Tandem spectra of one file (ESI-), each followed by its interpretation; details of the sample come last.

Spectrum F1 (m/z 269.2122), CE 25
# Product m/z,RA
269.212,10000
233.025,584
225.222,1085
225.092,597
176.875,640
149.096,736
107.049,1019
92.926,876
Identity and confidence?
Best ion formula, uncertain: C16H29O3-. A better scan would help confirm this. RT 17.0 min.

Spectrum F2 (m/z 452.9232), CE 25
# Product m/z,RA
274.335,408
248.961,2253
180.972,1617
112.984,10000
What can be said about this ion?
Reads as inorganic or metal-containing ion. RT 17.1 min.

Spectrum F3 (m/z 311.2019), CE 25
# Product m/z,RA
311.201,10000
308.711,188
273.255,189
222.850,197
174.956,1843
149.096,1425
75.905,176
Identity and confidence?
Best ion formula, uncertain: C21H27O2-. RT 17.1 min.

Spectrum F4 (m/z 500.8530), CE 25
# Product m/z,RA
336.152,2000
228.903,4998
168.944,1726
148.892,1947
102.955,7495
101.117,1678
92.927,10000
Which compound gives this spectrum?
Reads as inorganic or metal-containing ion. A better scan would help confirm this. RT 17.1 min.

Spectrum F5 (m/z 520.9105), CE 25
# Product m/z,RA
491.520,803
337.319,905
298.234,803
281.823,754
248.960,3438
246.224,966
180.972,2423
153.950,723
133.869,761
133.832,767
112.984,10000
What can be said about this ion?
Reads as inorganic or metal-containing ion. RT 17.0 min.

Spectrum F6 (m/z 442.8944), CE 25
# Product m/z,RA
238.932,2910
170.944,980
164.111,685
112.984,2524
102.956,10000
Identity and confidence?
Reads as inorganic or metal-containing ion. RT 17.1 min.

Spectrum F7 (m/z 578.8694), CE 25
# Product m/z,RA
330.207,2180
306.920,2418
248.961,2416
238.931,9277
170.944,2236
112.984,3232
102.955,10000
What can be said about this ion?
Reads as inorganic or metal-containing ion. RT 17.0 min.

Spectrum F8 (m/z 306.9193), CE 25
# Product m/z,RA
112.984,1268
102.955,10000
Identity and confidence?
Likely salt cluster ion: C4H4O8ClNa4-. A better scan would help confirm this. RT 17.1 min.

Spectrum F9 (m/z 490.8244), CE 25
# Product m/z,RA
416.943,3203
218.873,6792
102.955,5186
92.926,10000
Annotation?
Reads as inorganic or metal-containing ion. RT 17.1 min.

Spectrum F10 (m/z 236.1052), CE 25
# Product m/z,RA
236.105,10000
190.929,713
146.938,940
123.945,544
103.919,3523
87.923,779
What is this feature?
Reads as inorganic or metal-containing ion. The spectrum may be mixed. RT 17.1 min.

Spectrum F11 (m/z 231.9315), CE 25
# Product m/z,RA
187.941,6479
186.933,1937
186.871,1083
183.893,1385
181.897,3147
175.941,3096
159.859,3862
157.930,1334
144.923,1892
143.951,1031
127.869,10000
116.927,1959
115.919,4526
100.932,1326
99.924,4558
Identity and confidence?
Reads as inorganic or metal-containing ion. RT 17.0 min.

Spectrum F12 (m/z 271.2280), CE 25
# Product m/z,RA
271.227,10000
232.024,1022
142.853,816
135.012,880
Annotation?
Best ion formula, uncertain: C16H31O3-. RT 17.0 min.

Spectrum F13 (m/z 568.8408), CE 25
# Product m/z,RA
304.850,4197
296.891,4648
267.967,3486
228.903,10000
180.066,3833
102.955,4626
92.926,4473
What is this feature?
Reads as inorganic or metal-containing ion. RT 17.0 min.

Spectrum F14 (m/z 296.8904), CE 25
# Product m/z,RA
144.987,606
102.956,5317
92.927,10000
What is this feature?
Likely salt cluster ion: C3H3O6Cl2Na4-. A better scan would help confirm this. RT 17.0 min.

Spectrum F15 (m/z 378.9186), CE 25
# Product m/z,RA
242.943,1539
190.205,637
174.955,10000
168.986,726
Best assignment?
Reads as inorganic or metal-containing ion. RT 17.1 min.

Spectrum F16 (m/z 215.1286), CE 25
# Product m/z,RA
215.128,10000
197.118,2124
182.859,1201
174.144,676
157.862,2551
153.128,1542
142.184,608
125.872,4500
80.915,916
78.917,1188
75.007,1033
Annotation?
Best ion formula, uncertain: C11H19O4-. A better scan would help confirm this. RT 17.0 min.

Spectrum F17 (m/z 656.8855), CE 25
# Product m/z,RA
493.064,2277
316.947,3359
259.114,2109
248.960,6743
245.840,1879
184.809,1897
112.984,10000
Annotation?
Likely salt cluster ion: C10O10F15Na4-. RT 17.1 min.

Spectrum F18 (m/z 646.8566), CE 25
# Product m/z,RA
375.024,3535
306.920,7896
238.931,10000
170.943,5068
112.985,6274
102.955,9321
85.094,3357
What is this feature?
Reads as inorganic or metal-containing ion. RT 17.1 min.

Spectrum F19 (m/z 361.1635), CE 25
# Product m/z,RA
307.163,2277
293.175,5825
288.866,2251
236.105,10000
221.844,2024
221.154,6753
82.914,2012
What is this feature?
Likely formula C17H26O4 ([M-H+HCOONa]-, ion C18H26NaO6-). This ion alone may not settle the call. RT 17.1 min.

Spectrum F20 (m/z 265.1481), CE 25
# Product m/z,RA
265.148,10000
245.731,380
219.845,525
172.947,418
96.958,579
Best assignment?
Reads as inorganic or metal-containing ion. A better scan would help confirm this. RT 17.1 min.

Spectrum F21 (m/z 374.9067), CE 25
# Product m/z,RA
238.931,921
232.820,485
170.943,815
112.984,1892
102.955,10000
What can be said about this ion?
Likely salt cluster ion: C5H5O10ClNa5-. RT 17.1 min.

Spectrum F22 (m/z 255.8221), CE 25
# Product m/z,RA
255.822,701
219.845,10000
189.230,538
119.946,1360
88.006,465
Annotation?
Reads as inorganic or metal-containing ion. RT 17.0 min.

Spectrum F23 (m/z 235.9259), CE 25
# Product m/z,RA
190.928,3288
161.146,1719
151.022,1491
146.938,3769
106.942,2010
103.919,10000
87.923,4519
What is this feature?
Reads as inorganic or metal-containing ion. RT 17.0 min.

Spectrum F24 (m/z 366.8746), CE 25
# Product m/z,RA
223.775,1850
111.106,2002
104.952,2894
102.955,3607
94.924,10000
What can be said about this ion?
Reads as inorganic or metal-containing ion. RT 17.1 min.

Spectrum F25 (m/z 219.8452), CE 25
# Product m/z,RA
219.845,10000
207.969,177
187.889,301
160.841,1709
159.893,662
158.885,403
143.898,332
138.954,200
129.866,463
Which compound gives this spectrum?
Reads as inorganic or metal-containing ion. RT 17.0 min.

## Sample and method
Source: Homo sapiens
Mass spectrometer: Thermo Q Exactive Orbitrap
Preparation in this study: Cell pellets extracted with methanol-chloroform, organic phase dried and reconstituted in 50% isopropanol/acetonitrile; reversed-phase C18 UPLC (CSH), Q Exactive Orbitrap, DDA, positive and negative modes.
This injection: material: renal cancer cells; medium: DMEM with 10% fetal bovine serum; extract: methanol-chloroform lipid extraction; genotype: STBD1 knockdown (shSTBD1); strain: RCC4; method: negative ion mode
Project: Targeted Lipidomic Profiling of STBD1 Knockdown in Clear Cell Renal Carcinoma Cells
